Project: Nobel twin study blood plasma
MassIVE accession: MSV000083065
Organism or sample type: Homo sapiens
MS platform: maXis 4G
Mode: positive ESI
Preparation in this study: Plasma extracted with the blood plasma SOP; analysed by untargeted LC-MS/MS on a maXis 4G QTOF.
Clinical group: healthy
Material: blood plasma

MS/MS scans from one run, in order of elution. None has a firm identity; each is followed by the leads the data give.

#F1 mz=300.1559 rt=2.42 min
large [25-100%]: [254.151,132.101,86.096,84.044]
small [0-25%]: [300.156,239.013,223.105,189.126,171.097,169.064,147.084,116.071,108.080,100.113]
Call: Likely formula C13H21N3O5 ([M+H]+, ion C13H22N3O5+). Estimated probability 0.76.
Annotated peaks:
m/z 84.044 C4H6NO+
m/z 86.096 C5H12N+
m/z 108.080 C7H10N+
m/z 116.071 C5H10NO2+
m/z 132.101 C6H14NO2+
m/z 169.064 C10H7N3+•
m/z 189.126 C11H15N3+•
m/z 300.156 C13H22N3O5+ precursor

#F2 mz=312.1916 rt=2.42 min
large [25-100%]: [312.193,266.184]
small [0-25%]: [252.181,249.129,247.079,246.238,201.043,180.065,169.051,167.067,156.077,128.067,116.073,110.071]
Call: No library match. No formula scored well. Fragments with one fitting formula: 169.051 C9H5N4+, 156.077 C6H10N3O2+, 110.071 C5H8N3+.

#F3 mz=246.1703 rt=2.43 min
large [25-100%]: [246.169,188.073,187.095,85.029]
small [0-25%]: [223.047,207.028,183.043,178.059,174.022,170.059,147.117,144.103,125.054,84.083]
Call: Composition C12H24NO4+; not identified further.

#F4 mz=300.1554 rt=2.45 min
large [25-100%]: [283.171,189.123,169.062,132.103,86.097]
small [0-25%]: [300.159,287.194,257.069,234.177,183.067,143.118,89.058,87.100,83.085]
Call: Ion formula probably C13H22N3O5+. Class: Carboxylic acids and derivatives. Estimated probability 0.55.
Annotated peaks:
m/z 83.085 C6H11+
m/z 86.097 C5H12N+
m/z 132.103 C6H14NO2+
m/z 143.118 C7H15N2O+
m/z 189.123 C8H17N2O3+
m/z 300.159 C13H22N3O5+ precursor

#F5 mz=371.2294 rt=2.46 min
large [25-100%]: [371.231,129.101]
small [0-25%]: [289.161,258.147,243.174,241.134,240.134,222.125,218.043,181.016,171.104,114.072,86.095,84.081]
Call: Composition C17H31N4O5+; not identified further. This scan alone may not settle the call. Estimated probability 0.98.
Annotated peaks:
m/z 84.081 C5H10N+
m/z 129.101 C6H13N2O+
m/z 240.134 C11H18N3O3+
m/z 241.134 C15H17N2O+
m/z 371.231 C17H31N4O5+ precursor
Candidates, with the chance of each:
Glu-Lys-Leu, CC(C)CC(NC(=O)C(CCCCN)NC(=O)C(N)CCC(=O)O)C(=O)O as [M+H-H2O]+: 0.05
CC(C)CC(NC(=O)C(CCCCN)NC(=O)C1CCC(=O)N1)C(=O)O as [M+H]+ (in silico): 0.04
Glu-Lys-Ile, CCC(C)C(NC(=O)C(CCCCN)NC(=O)C(N)CCC(=O)O)C(=O)O as [M+H-H2O]+: 0.04
something else: 0.87

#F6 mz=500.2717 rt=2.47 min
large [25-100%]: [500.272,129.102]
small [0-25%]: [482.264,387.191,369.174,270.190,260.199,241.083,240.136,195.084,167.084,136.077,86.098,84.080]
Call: Ion formula probably C22H38N5O8+. Estimated probability 0.53.
Annotated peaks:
m/z 84.080 C5H10N+
m/z 129.102 C6H13N2O+
m/z 387.191 C21H27N2O5+
m/z 500.272 C22H38N5O8+ precursor

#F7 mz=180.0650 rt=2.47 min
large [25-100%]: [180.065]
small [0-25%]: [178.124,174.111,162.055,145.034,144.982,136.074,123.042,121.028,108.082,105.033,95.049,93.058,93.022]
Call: Composition C9H10NO3+; not identified further. This scan alone may not settle the call.

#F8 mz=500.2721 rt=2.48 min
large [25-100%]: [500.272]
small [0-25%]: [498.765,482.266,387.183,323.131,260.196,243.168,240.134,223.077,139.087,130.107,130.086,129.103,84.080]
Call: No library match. No formula scored well. Fragments with one fitting formula: 139.087 C7H11N2O+, 84.080 C5H10N+.

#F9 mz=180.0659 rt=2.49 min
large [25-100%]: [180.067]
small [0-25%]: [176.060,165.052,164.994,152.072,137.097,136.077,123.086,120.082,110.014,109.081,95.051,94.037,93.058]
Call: Composition C9H10NO3+; not identified further. This scan alone may not settle the call.

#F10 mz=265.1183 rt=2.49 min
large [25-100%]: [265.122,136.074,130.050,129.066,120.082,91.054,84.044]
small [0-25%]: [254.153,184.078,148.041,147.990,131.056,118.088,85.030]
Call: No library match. No formula scored well. Fragments with one fitting formula: 130.050 C5H8NO3+, 129.066 C5H9N2O2+, 91.054 C7H7+, 84.044 C4H6NO+.

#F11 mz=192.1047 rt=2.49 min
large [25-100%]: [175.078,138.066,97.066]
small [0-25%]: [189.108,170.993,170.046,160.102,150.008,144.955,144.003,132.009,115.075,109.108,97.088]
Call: Ion formula probably C8H18NO2S+. This scan alone may not settle the call. Much of the strong signal is not assigned to this ion.

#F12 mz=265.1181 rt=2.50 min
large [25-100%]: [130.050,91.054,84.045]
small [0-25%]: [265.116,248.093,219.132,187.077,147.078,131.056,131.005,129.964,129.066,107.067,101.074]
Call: Tentatively Phenylacetylglutamine, NC(=O)CCC(NC(=O)Cc1ccccc1)C(=O)O (C13H16N2O4, [M+H]+). Class: Carboxylic acids and derivatives. Estimated probability 0.56.
Annotated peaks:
m/z 84.045 C4H6NO+
m/z 91.054 C7H7+
m/z 129.066 C5H9N2O2+
m/z 130.050 C5H8NO3+
m/z 265.116 C13H17N2O4+ precursor
Candidates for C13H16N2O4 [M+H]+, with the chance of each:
Phenylacetylglutamine, NC(=O)CCC(NC(=O)Cc1ccccc1)C(=O)O: 0.56
something else: 0.44

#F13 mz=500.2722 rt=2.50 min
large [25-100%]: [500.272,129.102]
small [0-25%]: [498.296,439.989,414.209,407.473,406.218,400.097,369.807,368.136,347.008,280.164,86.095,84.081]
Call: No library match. No formula scored well. Fragments with one fitting formula: 84.081 C5H10N+.

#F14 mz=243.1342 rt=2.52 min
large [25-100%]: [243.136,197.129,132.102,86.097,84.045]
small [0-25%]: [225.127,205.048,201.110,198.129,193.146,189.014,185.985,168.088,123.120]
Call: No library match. No formula scored well. Precursor loses CH2O2 to 197.129. Fragments with one fitting formula: 168.088 C6H10N5O+, 132.102 C6H14NO2+, 86.097 C5H12N+, 84.045 C4H6NO+.

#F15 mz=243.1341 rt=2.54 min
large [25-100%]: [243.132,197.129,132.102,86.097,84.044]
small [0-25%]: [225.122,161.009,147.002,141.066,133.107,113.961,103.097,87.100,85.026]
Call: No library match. No formula scored well. Precursor loses CH2O2 to 197.129. Fragments with one fitting formula: 141.066 C6H9N2O2+, 132.102 C6H14NO2+, 86.097 C5H12N+.

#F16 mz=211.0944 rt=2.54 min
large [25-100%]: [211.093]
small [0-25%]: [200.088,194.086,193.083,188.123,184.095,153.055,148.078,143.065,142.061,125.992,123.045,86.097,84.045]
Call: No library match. No formula scored well. Precursor loses H2O to 193.083. Fragments with one fitting formula: 153.055 C8H9O3+, 142.061 C5H8N3O2+.

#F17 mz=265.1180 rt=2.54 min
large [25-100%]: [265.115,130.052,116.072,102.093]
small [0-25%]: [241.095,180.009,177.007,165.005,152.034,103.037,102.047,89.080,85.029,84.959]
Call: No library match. No formula scored well. Fragments with one fitting formula: 85.029 C4H5O2+.

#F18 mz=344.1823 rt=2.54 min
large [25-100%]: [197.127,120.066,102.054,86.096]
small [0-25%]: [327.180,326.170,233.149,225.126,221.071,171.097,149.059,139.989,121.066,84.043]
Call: Likely formula C15H25N3O6 ([M+H]+, ion C15H26N3O6+). Estimated probability 0.71.
Annotated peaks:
m/z 86.096 C5H12N+
m/z 120.066 C4H10NO3+
m/z 149.059 C9H9O2+
m/z 233.149 C10H21N2O4+
m/z 326.170 C15H24N3O5+

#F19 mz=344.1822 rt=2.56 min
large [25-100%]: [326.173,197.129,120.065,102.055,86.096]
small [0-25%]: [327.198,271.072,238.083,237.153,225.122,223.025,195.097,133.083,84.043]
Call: Ion formula probably C15H26N3O6+. Estimated probability 0.80.
Annotated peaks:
m/z 84.043 C4H6NO+
m/z 86.096 C5H12N+
m/z 102.055 C4H8NO2+
m/z 120.065 C4H10NO3+
m/z 195.097 C6H15N2O5+
m/z 197.129 C10H17N2O2+

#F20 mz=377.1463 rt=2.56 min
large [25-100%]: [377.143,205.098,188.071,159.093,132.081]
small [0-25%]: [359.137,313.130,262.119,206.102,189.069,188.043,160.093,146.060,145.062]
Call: Likely formula C17H20N4O6 ([M+H]+, ion C17H21N4O6+). Estimated probability 0.80.
Annotated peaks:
m/z 132.081 C9H10N+
m/z 146.060 C9H8NO+
m/z 188.043 C6H8N2O5+•
m/z 188.071 C11H10NO2+
m/z 205.098 C11H13N2O2+
m/z 262.119 C13H16N3O3+
m/z 313.130 C16H17N4O3+
m/z 377.143 C17H21N4O6+ precursor
Candidates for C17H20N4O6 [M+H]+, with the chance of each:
NC(CC(=O)O)C(=O)NCC(=O)NC(Cc1c[nH]c2ccccc12)C(=O)O: 0.22
NCC(=O)NC(CC(=O)O)C(=O)NC(Cc1c[nH]c2ccccc12)C(=O)O: 0.16
NC(=O)NC(CCC(=O)NC(Cc1c[nH]c2ccccc12)C(=O)O)C(=O)O (in silico): 0.04
something else: 0.58

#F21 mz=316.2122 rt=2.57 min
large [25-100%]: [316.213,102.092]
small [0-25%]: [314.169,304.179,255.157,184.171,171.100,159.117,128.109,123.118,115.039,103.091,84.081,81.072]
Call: Likely formula C16H29NO5 ([M+H]+, ion C16H30NO5+). This scan alone may not settle the call. Estimated probability 0.74.
Annotated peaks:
m/z 102.092 C5H12NO+
m/z 316.213 C16H30NO5+ precursor
Candidates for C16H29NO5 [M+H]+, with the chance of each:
COC(=O)CCC(=O)OCCN1C(C)(C)CC(O)CC1(C)C: 0.16
something else: 0.84

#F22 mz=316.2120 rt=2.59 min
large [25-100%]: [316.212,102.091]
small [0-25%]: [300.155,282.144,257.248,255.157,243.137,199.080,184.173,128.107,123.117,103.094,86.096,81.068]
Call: Ion formula probably C16H30NO5+. Estimated probability 0.81.
Annotated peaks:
m/z 102.091 C5H12NO+
m/z 123.117 C9H15+
m/z 128.107 C7H14NO+
m/z 316.212 C16H30NO5+ precursor

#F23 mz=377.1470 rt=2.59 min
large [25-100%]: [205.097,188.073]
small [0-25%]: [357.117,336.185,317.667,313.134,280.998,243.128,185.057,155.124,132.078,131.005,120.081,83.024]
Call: Ion formula probably C17H21N4O6+. This scan alone may not settle the call.

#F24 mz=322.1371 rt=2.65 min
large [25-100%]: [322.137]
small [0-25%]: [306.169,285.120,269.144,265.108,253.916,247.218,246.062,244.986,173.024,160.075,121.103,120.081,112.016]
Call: Composition C13H21N3NaO5+; not identified further. This ion alone may not settle the call.

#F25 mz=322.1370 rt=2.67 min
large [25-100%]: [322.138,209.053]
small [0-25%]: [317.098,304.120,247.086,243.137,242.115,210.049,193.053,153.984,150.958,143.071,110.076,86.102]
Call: Composition C13H21N3NaO5+; not identified further. This ion alone may not settle the call.

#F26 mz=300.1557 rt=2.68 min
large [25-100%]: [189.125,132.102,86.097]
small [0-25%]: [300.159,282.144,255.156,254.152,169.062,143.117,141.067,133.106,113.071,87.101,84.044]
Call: Likely formula C13H21N3O5 ([M+H]+, ion C13H22N3O5+). Class: Carboxylic acids and derivatives. Estimated probability 0.87.
Annotated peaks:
m/z 84.044 C4H6NO+
m/z 86.097 C5H12N+
m/z 113.071 C5H9N2O+
m/z 132.102 C6H14NO2+
m/z 141.067 C6H9N2O2+
m/z 169.062 C7H9N2O3+
m/z 282.144 C13H20N3O4+
Candidates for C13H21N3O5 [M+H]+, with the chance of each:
CC(C)CC(NC(=O)CNC(=O)C1CCC(=O)N1)C(=O)O (in silico): 0.15
something else: 0.85

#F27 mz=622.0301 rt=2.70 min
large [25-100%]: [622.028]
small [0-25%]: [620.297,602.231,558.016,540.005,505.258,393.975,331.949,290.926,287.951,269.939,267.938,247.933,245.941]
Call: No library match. No formula scored well.

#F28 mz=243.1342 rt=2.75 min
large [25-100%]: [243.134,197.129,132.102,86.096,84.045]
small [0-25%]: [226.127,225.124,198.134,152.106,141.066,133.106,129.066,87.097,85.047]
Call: Likely formula C11H18N2O4 ([M+H]+, ion C11H19N2O4+). Estimated probability 0.82.
Annotated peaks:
m/z 84.045 C4H6NO+
m/z 86.096 C5H12N+
m/z 132.102 C6H14NO2+
m/z 197.129 C10H17N2O2+
m/z 225.124 C11H17N2O3+
m/z 243.134 C11H19N2O4+ precursor
Candidates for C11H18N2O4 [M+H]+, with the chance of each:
3-(5-butan-2-yl-3,6-dioxopiperazin-2-yl)propanoic acid, CCC(C)C1NC(=O)C(CCC(=O)O)NC1=O: 0.05
PyroglutamylIsoleucine, CCC(C)C(NC(=O)C1CCC(=O)N1)C(=O)O: 0.05
Pyroglutamylleucine, CC(C)CC(NC(=O)C1CCC(=O)N1)C(=O)O: 0.05
something else: 0.85

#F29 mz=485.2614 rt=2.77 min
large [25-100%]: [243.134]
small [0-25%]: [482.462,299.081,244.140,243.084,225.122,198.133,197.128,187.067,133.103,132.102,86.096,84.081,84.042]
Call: Ion formula probably C22H37N4O8+. This scan alone may not settle the call. Estimated probability 0.87.
Annotated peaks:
m/z 86.096 C5H12N+
m/z 132.102 C6H14NO2+
m/z 197.128 C10H17N2O2+
m/z 243.134 C11H19N2O4+
